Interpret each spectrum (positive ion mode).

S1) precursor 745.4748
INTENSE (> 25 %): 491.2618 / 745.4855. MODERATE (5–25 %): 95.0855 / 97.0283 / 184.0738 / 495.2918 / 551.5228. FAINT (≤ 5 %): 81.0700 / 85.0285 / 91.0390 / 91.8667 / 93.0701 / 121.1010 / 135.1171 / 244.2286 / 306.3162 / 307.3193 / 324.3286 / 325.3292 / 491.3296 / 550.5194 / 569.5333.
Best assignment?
Low-mass fragments fit 135.1171 C10H15+, 121.1010 C9H13+, 97.0283 C5H5O2+, 95.0855 C7H11+, 93.0701 C7H9+, 91.0390 C3H7O3+, 85.0285 C4H5O2+, 81.0700 C6H9+. Formula: undetermined. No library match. Observed at 9.5 min.

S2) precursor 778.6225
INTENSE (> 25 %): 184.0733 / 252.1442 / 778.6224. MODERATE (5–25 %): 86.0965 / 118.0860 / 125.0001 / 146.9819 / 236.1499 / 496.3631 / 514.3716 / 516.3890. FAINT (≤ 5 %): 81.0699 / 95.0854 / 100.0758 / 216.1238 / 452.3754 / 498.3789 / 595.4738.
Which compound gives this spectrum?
Low-mass fragments fit 118.0860 C5H12NO2+, 86.0965 C5H12N+. Formula: undetermined. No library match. Observed at 9.7 min.

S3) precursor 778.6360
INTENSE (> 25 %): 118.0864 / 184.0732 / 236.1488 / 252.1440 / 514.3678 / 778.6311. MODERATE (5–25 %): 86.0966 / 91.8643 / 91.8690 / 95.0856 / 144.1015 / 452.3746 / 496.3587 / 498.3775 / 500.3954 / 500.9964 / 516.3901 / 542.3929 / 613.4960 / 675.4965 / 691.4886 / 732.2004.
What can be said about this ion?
Low-mass fragments fit 118.0864 C5H12NO2+, 95.0856 C7H11+, 86.0966 C5H12N+. Formula: undetermined. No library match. Observed at 9.9 min.

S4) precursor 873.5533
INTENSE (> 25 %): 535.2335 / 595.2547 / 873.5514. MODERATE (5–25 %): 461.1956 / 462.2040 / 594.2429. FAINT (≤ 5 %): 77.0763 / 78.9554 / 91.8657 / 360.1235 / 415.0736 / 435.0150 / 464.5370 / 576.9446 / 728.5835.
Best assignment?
C54H73N4O6+; most likely C54H72N4O6 as [M+H]+. No structure assigned. Class: Tetrapyrroles and derivatives. (p = 0.82). Observed at 10.0 min.
Possible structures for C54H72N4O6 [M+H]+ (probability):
  30% CCC1=C(C)c2cc3[nH]c(cc4nc(c5c6[nH]c(cc1n2)c(C)c6C(=O)C5C(=O)OC)C(CCC(=O)OCC=C(C)CCCC(C)CCCC(C)CCCC(C)C)C4C)c(C)c3C=O
  5% C=CC1=C(C)C2=NC1=CC1=NC(=CC3=C(C)C4=C(O)C(O)(C(=O)OC)C(=C5NC(=C2)CC5CCC(=O)OCC=C(C)CCCC(C)CCCC(C)CCCC(C)C)C4=N3)C(CC)=C1C
  65% not listed
Peaks:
  535.2335: C32H31N4O4+
  595.2547: C34H35N4O6+
  873.5514: C54H73N4O6+ (precursor)

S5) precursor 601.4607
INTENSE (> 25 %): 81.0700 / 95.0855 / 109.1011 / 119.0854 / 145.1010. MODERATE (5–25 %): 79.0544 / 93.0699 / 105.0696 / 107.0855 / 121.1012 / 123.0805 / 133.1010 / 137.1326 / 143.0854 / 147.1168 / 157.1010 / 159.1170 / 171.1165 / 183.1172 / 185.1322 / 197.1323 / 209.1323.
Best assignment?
Formula candidates: C41H61O3+ (100% of fragment height). The first would be C41H60O3 as [M+H]+. If C41H61O3+: fragments: 209.1323 C16H17+, 197.1323 C15H17+, 185.1322 C14H17+, 183.1172 C14H15+, 171.1165 C13H15+, 159.1170 C12H15+, 157.1010 C12H13+, 147.1168 C11H15+, 145.1010 C11H13+, 143.0854 C11H11+, 137.1326 C10H17+, 133.1010 C10H13+, 123.0805 C8H11O+, 121.1012 C9H13+, 119.0854 C9H11+, 109.1011 C8H13+, 107.0855 C8H11+, 105.0696 C8H9+, 95.0855 C7H11+, 93.0699 C7H9+, 81.0700 C6H9+, 79.0544 C6H7+. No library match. Observed at 10.0 min.

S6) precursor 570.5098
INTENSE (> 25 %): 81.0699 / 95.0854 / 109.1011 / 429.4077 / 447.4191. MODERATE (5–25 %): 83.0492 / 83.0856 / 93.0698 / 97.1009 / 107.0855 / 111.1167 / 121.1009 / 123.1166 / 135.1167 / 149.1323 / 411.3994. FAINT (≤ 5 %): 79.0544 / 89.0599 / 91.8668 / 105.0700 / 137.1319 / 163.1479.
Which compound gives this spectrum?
Tentative composition C34H68NO5+. This ion alone may not settle the call. (p = 0.64). Observed at 10.1 min.
Peaks:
  79.0544: C6H7+
  81.0699: C6H9+
  83.0492: C5H7O+
  83.0856: C6H11+
  93.0698: C7H9+
  95.0854: C7H11+
  97.1009: C7H13+
  107.0855: C8H11+
  109.1011: C8H13+
  111.1167: C8H15+
  121.1009: C9H13+
  123.1166: C9H15+
  135.1167: C10H15+
  137.1319: C10H17+
  149.1323: C11H17+

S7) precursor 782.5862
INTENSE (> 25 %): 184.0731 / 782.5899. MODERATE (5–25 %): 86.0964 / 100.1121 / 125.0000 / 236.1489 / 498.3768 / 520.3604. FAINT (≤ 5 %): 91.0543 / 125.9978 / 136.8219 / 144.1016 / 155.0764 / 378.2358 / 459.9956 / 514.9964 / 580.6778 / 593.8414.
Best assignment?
Low-mass fragments fit 100.1121 C6H14N+, 91.0543 C7H7+, 86.0964 C5H12N+. Formula: undetermined. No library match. Observed at 10.1 min.

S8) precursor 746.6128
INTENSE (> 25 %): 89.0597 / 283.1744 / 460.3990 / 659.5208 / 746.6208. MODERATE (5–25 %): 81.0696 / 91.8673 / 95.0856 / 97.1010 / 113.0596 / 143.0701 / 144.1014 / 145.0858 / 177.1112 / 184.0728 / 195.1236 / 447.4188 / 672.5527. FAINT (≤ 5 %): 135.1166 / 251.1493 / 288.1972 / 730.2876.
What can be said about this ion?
Low-mass fragments fit 145.0858 C7H13O3+, 143.0701 C7H11O3+, 113.0596 C6H9O2+, 97.1010 C7H13+, 95.0856 C7H11+, 89.0597 C4H9O2+, 81.0696 C6H9+. Formula: undetermined. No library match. Observed at 10.2 min.

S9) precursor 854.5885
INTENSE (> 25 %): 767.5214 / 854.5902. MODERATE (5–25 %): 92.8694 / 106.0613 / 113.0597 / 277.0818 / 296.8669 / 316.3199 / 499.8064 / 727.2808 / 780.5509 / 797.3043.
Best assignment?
Tentative composition C52H81NNaO7+. Observed at 10.2 min.
Peaks:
  113.0597: C6H9O2+
  316.3199: C19H42NO2+
  780.5509: C49H75NNaO5+ (loss of C3H6O2)
  854.5902: C52H81NNaO7+ (precursor)

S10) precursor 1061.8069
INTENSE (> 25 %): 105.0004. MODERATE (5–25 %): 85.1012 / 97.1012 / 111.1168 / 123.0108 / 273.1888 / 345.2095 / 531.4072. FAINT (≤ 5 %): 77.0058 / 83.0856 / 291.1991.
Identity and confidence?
Tentative composition C60H117O10S2+. (p = 0.58). Observed at 10.5 min.
Possible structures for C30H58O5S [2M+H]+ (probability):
  30% Didodecyl 3,3'-sulphinylbispropionate, CCCCCCCCCCCCOC(=O)CC[S+]([O-])CCC(=O)OCCCCCCCCCCCC
  70% not listed
Peaks:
  85.1012: C6H13+
  97.1012: C7H13+
  105.0004: C3H5O2S+
  111.1168: C8H15+
  123.0108: C3H7O3S+
  273.1888: C15H29O2S+
  291.1991: C15H31O3S+
  345.2095: C18H33O4S+

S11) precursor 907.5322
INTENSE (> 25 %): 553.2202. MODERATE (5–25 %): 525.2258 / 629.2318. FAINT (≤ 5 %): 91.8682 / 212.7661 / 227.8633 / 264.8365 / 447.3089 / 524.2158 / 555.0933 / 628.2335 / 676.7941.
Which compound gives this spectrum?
Tentatively Pheophytin-b, C=Cc1c(C)c2cc3nc(c4c5[nH]c(cc6nc(cc1[nH]2)C(C=O)=C6CC)c(C)c5C(=O)C4C(=O)OC)C(CCC(=O)OCC=C(C)CCCC(C)CCCC(C)CCCC(C)C)C3C or a related isomer (C55H72N4O6, [M+Na]+). Class: Tetrapyrroles and derivatives. This ion alone may not settle the call. (p = 0.56). Observed at 10.5 min.
Peaks:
  553.2202: C33H30N4NaO3+

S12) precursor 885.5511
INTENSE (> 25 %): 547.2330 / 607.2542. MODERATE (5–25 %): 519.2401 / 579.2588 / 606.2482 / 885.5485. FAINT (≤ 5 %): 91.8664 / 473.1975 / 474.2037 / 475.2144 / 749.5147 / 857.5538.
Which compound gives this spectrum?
Tentatively Pheophytin-b, C=Cc1c(C)c2cc3nc(c4c5[nH]c(cc6nc(cc1[nH]2)C(C=O)=C6CC)c(C)c5C(=O)C4C(=O)OC)C(CCC(=O)OCC=C(C)CCCC(C)CCCC(C)CCCC(C)C)C3C or a related isomer (C55H72N4O6, [M+H]+). Class: Tetrapyrroles and derivatives. (p = 0.66). Observed at 10.6 min.
Possible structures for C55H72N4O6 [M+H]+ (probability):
  66% Pheophytin-b, C=Cc1c(C)c2cc3nc(c4c5[nH]c(cc6nc(cc1[nH]2)C(C=O)=C6CC)c(C)c5C(=O)C4C(=O)OC)C(CCC(=O)OCC=C(C)CCCC(C)CCCC(C)CCCC(C)C)C3C
  34% not listed
Peaks:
  519.2401: C32H31N4O3+
  547.2330: C33H31N4O4+
  579.2588: C34H35N4O5+
  606.2482: C35H34N4O6+•
  607.2542: C35H35N4O6+
  885.5485: C55H73N4O6+ (precursor)

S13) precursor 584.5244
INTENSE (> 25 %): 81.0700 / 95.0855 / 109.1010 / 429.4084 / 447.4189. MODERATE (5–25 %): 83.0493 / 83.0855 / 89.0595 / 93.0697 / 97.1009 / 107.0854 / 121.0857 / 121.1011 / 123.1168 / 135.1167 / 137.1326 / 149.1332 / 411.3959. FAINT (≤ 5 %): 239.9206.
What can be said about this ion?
C35H70NO5+; most likely C35H66O5 as [M+NH4]+. No structure assigned. Observed at 10.8 min.

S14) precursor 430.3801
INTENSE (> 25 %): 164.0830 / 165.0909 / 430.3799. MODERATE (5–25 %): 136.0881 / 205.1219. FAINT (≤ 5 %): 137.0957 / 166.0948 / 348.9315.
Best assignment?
Formula candidates: C25H53NO2P+ (78% of fragment height). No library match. Observed at 11.0 min.

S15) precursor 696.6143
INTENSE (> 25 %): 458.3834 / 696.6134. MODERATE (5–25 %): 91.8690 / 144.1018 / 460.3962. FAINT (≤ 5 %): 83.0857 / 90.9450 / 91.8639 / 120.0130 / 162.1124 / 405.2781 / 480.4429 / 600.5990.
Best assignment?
Tentative composition C42H82NO6+. A better scan would help confirm this. (p = 0.72). Observed at 11.0 min.
Peaks:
  144.1018: C7H14NO2+
  162.1124: C7H16NO3+
  458.3834: C26H52NO5+
  696.6134: C42H82NO6+ (precursor)

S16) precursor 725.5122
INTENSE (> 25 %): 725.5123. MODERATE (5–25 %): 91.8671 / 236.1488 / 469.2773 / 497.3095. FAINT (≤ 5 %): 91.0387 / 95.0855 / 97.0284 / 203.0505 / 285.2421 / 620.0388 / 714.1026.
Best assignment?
Low-mass fragments fit 97.0284 C5H5O2+, 95.0855 C7H11+, 91.0387 C3H7O3+. Formula: undetermined. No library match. Observed at 11.0 min.

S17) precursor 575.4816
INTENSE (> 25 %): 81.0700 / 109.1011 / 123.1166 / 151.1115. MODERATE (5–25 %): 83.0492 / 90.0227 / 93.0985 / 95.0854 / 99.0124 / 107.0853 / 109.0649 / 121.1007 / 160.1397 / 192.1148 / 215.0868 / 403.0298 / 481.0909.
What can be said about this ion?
Formula candidates: C40H63O2+ (74% of fragment height). If C40H63O2+: main product ions: 151.1115 C10H15O+, 123.1166 C9H15+, 121.1007 C9H13+, 109.1011 C8H13+, 109.0649 C7H9O+, 107.0853 C8H11+, 95.0854 C7H11+, 83.0492 C5H7O+, 81.0700 C6H9+. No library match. Observed at 11.1 min.

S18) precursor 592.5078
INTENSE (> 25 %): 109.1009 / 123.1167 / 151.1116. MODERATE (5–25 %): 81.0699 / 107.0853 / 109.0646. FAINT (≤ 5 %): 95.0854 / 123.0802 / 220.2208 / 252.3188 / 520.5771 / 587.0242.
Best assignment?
Formula candidates: C40H66NO2+ (84% of fragment height); C33H71NO5P+ (84% of fragment height). If C40H66NO2+: assigned ions: 151.1116 C10H15O+, 123.1167 C9H15+, 123.0802 C8H11O+, 109.1009 C8H13+, 109.0646 C7H9O+, 107.0853 C8H11+, 95.0854 C7H11+, 81.0699 C6H9+. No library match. Observed at 11.1 min.

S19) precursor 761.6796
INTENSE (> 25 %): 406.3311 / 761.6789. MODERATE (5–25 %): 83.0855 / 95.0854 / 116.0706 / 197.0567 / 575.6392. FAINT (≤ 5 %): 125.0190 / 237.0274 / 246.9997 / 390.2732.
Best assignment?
Low-mass fragments fit 116.0706 C5H10NO2+, 95.0854 C7H11+, 83.0855 C6H11+. Formula: undetermined. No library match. Observed at 11.1 min.

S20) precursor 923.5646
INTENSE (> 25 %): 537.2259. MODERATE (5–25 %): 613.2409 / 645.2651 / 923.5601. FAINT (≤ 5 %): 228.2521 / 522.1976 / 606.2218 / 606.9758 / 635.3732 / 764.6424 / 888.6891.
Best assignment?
C56H76N4NaO6+; most likely C56H76N4O6 as [M+Na]+. No structure assigned. Class: Tetrapyrroles and derivatives. This ion alone may not settle the call. (p = 0.84). Observed at 11.2 min.
Peaks:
  613.2409: C35H34N4NaO5+
  645.2651: C36H38N4NaO6+
  923.5601: C56H76N4NaO6+ (precursor)

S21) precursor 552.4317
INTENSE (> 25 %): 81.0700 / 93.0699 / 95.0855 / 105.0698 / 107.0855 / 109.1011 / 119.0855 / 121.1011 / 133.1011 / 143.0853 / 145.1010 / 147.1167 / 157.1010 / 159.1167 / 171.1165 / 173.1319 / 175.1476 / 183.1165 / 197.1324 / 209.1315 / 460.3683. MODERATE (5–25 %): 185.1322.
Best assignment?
Low-mass fragments fit 173.1319 C13H17+, 171.1165 C13H15+, 159.1167 C12H15+, 157.1010 C12H13+, 147.1167 C11H15+, 145.1010 C11H13+, 143.0853 C11H11+, 133.1011 C10H13+, 121.1011 C9H13+, 119.0855 C9H11+, 109.1011 C8H13+, 107.0855 C8H11+, 105.0698 C8H9+, 95.0855 C7H11+, 93.0699 C7H9+, 81.0700 C6H9+. Formula candidates: C38H54N3+ (100% of fragment height). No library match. Observed at 11.3 min.

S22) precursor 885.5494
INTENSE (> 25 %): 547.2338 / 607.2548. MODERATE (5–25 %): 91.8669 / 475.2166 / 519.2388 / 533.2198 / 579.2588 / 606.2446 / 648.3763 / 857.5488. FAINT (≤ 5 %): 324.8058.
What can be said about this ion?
Tentatively Pheophytin-b, C=Cc1c(C)c2cc3nc(c4c5[nH]c(cc6nc(cc1[nH]2)C(C=O)=C6CC)c(C)c5C(=O)C4C(=O)OC)C(CCC(=O)OCC=C(C)CCCC(C)CCCC(C)CCCC(C)C)C3C or a related isomer (C55H72N4O6, [M+H]+). Class: Tetrapyrroles and derivatives. (p = 0.66). Observed at 11.3 min.
Possible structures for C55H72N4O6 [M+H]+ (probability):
  66% Pheophytin-b, C=Cc1c(C)c2cc3nc(c4c5[nH]c(cc6nc(cc1[nH]2)C(C=O)=C6CC)c(C)c5C(=O)C4C(=O)OC)C(CCC(=O)OCC=C(C)CCCC(C)CCCC(C)CCCC(C)C)C3C
  34% not listed
Peaks:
  475.2166: C35H27N2+
  519.2388: C32H31N4O3+
  533.2198: C32H29N4O4+
  547.2338: C33H31N4O4+
  579.2588: C34H35N4O5+
  606.2446: C35H34N4O6+•
  607.2548: C35H35N4O6+
  648.3763: C41H50N3O4+

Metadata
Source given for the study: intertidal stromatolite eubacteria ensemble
Instrument: Q Exactive
Preparation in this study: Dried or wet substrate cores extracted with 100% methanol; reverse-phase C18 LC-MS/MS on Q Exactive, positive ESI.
Sample: extract: methanol (100%); method: C18 reverse phase, positive ESI, Q Exactive; core depth: middle; time: day 1; setting: Middle of pool; material: stromatolite substrate core
Data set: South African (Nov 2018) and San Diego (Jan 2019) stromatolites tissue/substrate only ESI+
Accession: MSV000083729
